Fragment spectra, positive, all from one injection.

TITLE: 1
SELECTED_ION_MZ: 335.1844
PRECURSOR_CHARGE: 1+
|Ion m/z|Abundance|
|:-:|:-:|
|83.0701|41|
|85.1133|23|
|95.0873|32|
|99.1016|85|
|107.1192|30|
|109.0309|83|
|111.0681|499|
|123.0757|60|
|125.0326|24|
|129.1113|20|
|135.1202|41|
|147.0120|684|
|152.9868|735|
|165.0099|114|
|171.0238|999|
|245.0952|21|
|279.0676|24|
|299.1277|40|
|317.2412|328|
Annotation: Ion formula C19H27O5+; adduct and structure open. Another ion of the same compound would help confirm this. Much of the strong signal is not assigned to this ion. RT = 7.2 min

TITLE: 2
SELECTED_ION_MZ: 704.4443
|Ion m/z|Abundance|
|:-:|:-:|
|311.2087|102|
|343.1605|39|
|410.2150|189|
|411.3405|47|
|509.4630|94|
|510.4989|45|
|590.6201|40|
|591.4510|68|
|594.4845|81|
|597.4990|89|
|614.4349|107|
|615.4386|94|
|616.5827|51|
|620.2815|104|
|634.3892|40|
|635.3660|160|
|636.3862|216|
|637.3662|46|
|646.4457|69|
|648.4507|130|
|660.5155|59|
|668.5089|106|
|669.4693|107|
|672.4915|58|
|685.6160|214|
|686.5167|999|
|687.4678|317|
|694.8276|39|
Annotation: Ion formula C36H63N3NaO9+; adduct and structure open. Another ion of the same compound would help confirm this. RT = 7.2 min

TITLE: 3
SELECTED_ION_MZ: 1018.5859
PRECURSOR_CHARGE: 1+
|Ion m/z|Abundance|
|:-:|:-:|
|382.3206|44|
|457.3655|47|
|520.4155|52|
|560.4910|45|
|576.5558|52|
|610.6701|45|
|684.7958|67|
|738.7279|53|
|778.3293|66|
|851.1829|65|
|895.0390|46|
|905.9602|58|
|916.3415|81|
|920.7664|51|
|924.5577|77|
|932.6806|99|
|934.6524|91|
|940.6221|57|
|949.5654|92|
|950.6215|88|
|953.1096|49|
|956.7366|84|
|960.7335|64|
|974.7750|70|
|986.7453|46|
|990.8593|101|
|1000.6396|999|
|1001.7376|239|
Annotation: Best ion formula, uncertain: C58H84NO14+. Another ion of the same compound would help confirm this. RT = 7.2 min

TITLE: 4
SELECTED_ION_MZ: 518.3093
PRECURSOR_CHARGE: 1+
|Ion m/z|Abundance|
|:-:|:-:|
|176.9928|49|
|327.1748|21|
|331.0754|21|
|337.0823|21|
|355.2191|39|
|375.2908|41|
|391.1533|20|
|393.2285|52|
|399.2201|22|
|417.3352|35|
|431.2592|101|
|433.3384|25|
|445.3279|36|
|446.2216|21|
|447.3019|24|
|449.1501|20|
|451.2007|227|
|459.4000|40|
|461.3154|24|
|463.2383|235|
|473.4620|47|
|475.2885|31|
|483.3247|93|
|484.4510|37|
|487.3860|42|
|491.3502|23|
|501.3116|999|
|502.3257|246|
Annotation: Best ion formula, uncertain: C29H44NO7+. Another ion of the same compound would help confirm this. RT = 7.2 min

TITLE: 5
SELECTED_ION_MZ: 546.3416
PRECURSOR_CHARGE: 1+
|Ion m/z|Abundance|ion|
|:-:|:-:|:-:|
|93.0694|35||
|95.0850|21||
|107.0852|29||
|109.0644|57|C7H9O+|
|111.0801|202|C7H11O+|
|123.0801|35||
|125.0957|44|C8H13O+|
|127.0751|44|C7H11O2+|
|129.0906|54|C7H13O2+|
|133.0857|34||
|133.1008|77|C10H13+|
|135.0802|54|C9H11O+|
|141.0907|26||
|147.0801|999|C10H11O+|
|149.0958|71|C10H13O+|
|153.0908|310|C9H13O2+|
|165.0907|110|C10H13O2+|
|171.1012|553|C9H15O3+|
|184.0731|66||
|189.1118|279|C9H17O4+|
|291.2305|25||
|335.1848|164|C19H27O5+|
|353.1950|54|C19H29O6+|
Annotation: Best ion formula, uncertain: C31H48NO7+. RT = 7.2 min

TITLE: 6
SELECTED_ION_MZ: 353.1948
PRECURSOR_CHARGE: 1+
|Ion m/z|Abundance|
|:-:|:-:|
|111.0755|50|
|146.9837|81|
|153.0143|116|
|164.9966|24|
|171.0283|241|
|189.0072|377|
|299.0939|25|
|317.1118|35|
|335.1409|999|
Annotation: Ion formula C19H29O6+; adduct and structure open. A better scan would help confirm this. Much of the strong signal is not assigned to this ion. RT = 7.3 min

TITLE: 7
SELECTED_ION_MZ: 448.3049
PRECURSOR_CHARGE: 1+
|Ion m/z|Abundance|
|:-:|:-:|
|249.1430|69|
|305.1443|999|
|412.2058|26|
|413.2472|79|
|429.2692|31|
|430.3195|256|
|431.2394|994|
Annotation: Ion formula C26H42NO5+; adduct and structure open. A better scan would help confirm this. Much of the strong signal is not assigned to this ion. RT = 7.3 min

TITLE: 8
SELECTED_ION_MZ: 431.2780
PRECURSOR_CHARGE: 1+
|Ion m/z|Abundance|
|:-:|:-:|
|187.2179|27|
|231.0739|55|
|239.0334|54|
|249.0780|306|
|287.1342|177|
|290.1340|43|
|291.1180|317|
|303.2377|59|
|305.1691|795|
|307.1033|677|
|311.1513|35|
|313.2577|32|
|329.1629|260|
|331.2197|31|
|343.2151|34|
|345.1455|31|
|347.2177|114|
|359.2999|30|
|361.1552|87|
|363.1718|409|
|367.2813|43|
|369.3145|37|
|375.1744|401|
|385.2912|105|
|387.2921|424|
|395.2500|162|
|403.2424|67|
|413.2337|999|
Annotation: Ion formula C26H39O5+; adduct and structure open. A better scan would help confirm this. Much of the strong signal is not assigned to this ion. RT = 7.4 min

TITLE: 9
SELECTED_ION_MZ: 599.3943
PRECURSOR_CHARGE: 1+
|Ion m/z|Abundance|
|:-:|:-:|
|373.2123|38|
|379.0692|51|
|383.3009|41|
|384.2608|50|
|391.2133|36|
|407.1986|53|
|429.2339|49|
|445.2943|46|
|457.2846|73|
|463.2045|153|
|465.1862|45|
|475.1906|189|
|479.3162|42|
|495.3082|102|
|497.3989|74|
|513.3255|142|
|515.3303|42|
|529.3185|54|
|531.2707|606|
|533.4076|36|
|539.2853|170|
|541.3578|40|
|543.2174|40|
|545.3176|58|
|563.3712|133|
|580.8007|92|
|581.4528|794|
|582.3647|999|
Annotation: Best ion formula, uncertain: C36H55O7+. A better scan would help confirm this. Much of the strong signal is not assigned to this ion. RT = 7.4 min

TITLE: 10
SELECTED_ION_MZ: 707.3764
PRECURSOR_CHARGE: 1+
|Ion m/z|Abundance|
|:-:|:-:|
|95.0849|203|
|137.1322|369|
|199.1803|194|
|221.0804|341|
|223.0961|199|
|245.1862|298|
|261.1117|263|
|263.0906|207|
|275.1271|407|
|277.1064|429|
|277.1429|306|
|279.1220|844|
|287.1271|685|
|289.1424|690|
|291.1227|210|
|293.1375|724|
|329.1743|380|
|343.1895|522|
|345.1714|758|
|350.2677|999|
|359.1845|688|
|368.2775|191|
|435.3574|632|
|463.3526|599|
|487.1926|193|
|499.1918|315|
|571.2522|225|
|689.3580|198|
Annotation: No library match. No confident formula. Small ions: 137.1322 C10H17+, 95.0849 C7H11+. RT = 7.5 min

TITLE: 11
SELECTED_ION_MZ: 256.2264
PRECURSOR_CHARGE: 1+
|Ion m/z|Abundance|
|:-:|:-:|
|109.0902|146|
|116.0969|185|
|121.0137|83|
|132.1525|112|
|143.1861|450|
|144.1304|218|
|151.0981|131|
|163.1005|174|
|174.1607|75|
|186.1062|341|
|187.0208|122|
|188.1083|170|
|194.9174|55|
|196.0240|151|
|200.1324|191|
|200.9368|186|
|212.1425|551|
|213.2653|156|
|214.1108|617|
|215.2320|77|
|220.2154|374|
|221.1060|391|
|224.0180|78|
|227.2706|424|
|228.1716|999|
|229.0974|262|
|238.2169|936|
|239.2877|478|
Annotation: Best ion formula, uncertain: C15H30NO2+. Much of the strong signal is not assigned to this ion. RT = 7.5 min

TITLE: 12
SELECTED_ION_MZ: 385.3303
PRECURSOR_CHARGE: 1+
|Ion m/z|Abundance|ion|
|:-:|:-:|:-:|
|93.0695|28|C7H9+|
|95.0851|99|C7H11+|
|97.0644|33|C6H9O+|
|97.1007|126|C7H13+|
|107.0852|36|C8H11+|
|109.1008|82|C8H13+|
|111.0801|36|C7H11O+|
|111.1164|72|C8H15+|
|115.0750|24|C6H11O2+|
|121.1009|99|C9H13+|
|123.1165|51|C9H15+|
|125.0958|71|C8H13O+|
|135.1166|116|C10H15+|
|139.1115|94|C9H15O+|
|149.1322|106|C11H17+|
|153.1271|82|C10H17O+|
|163.1479|79|C12H19+|
|167.1427|56|C11H19O+|
|177.1635|53|C13H21+|
|181.1583|42|C12H21O+|
|191.1793|39|C14H23+|
|195.1742|37|C13H23O+|
|205.1948|29|C15H25+|
|209.1897|27|C14H25O+|
|275.2727|86|C20H35+|
|293.2835|175|C20H37O+ loss of C3H8O3|
|367.3202|131|C23H43O3+ loss of H2O|
|385.3308|999|C23H45O4+ precursor|
Annotation: A weak lead: MG 20:1, C23H44O4, [M+H]+. RT = 7.6 min

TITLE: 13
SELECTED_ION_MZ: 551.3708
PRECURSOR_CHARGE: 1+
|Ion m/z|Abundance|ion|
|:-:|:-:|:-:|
|133.1007|47|C10H13+|
|195.0648|39||
|219.1008|63|C13H15O3+|
|221.0803|105|C12H13O4+|
|275.1271|79|C16H19O4+|
|277.1426|449|C16H21O4+|
|283.1322|63|C18H19O3+|
|293.1377|92|C16H21O5+|
|299.1632|76|C19H23O3+|
|301.1426|286|C18H21O4+|
|339.1943|172|C22H27O3+|
|341.1737|525|C21H25O4+|
|345.2054|47|C21H29O4+|
|349.1786|61|C23H25O3+|
|357.2048|224|C22H29O4+|
|359.1840|999|C21H27O5+|
|369.2045|89|C23H29O4+|
|391.2259|81|C26H31O3+|
|395.2247|39||
|397.2361|74|C25H33O4+|
|409.2359|179|C26H33O4+|
|413.2314|43|C25H33O5+|
|415.2470|85|C25H35O5+|
|425.2670|65|C27H37O4+|
|427.2465|85|C26H35O5+|
|465.2993|98|C30H41O4+ loss of C5H10O|
|483.3091|214|C30H43O5+ loss of C5H8|
|551.3690|45|C35H51O5+ precursor|
Annotation: C35H51O5+; most likely C35H50O5 as [M+H]+. No structure assigned. RT = 7.7 min

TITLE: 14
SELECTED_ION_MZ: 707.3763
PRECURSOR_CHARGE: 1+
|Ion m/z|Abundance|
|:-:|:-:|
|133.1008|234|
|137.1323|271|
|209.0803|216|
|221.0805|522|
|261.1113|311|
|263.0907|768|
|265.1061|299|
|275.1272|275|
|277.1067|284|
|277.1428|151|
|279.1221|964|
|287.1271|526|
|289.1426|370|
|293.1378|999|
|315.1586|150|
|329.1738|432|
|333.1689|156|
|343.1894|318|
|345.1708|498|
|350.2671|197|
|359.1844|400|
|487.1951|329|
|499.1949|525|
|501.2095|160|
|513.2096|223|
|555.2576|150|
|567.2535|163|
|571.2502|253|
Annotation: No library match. Candidate ion formulas, none certain: C41H55O10+ (score 0.79, explains 95%). If right, neutral C41H54O10, [M+H]+. Assuming C41H55O10+: main product ions: 571.2502 C31H39O10+, 555.2576 C31H39O9+, 513.2096 C28H33O9+, 501.2095 C27H33O9+, 499.1949 C27H31O9+, 487.1951 C26H31O9+, 359.1844 C21H27O5+, 343.1894 C21H27O4+, 333.1689 C19H25O5+, 329.1738 C20H25O4+, 315.1586 C19H23O4+, 293.1378 C16H21O5+, 289.1426 C17H21O4+, 287.1271 C17H19O4+, 279.1221 C15H19O5+, 277.1428 C16H21O4+, 277.1067 C15H17O5+, 275.1272 C16H19O4+, 265.1061 C14H17O5+, 263.0907 C14H15O5+, 261.1113 C15H17O4+, 221.0805 C12H13O4+, 209.0803 C11H13O4+, 137.1323 C10H17+, 133.1008 C10H13+. RT = 7.9 min

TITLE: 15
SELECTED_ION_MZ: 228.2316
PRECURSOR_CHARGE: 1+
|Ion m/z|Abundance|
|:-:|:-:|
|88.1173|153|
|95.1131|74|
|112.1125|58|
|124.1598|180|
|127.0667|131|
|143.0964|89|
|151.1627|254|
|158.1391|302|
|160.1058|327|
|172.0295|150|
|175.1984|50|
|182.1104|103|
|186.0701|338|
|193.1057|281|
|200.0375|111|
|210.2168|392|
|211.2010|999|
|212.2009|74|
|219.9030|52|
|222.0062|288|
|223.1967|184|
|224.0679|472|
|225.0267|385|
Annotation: Best ion formula, uncertain: C14H30NO+. Much of the strong signal is not assigned to this ion. RT = 7.9 min

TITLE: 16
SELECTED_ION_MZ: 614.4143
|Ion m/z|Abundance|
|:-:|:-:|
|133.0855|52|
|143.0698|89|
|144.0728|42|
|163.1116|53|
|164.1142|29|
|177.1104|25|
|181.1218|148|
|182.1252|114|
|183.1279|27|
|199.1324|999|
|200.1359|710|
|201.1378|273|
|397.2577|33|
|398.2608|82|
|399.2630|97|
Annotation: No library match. No confident formula. Small ions: 163.1116 C11H15O+, 143.0698 C7H11O3+, 133.0855 C6H13O3+. RT = 8.0 min

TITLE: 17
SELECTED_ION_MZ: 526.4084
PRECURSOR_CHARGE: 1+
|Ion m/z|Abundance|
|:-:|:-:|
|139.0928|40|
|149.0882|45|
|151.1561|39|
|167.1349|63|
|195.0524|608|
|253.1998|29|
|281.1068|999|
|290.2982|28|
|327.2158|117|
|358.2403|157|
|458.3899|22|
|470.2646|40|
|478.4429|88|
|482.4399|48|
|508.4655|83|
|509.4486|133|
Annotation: Ion formula C30H56NO6+; adduct and structure open. A better scan would help confirm this. RT = 8.0 min

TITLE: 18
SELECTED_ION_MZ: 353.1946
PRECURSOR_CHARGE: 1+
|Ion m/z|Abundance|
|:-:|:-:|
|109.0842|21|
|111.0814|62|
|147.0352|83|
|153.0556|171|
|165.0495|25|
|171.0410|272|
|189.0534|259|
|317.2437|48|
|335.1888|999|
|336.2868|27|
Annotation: Ion formula C19H29O6+; adduct and structure open. A better scan would help confirm this. RT = 8.0 min

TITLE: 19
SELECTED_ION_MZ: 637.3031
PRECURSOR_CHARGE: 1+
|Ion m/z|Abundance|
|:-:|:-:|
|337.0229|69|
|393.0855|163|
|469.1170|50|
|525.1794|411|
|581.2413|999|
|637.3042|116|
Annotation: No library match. Candidate ion formulas, none certain: C29H49O15+ (score 0.48, explains 93%); C33H51O8P2+ (score 0.31, explains 100%). Mass differences fit C4H8 to 581.2413. RT = 8.0 min

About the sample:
Source given for the study: soil microbial community
Instrument: LTQ Orbitrap Velos Pro
Preparation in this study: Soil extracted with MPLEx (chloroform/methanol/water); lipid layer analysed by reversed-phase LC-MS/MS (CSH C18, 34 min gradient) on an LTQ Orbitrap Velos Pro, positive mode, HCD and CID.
Run details: treatment: rewetting with water to 19% gravimetric water; method: LC-MS/MS positive mode, reversed-phase lipidomics; material: arid grassland soil; time: 90 min after wet-up
Title: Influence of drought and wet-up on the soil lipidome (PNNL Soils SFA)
